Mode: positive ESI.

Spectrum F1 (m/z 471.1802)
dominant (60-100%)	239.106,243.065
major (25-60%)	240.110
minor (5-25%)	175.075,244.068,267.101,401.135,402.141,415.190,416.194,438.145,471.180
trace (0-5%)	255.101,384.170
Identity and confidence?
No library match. Formula: undetermined. Retention time: 4.9 min.

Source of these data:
Source: Euphorbiaceae
Instrument: Q-Exactive Plus
Preparation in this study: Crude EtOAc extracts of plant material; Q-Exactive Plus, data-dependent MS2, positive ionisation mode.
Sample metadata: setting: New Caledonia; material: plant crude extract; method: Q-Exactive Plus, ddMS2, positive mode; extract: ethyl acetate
Dataset: New Caledonian Euphorbiaceae part1
Accession: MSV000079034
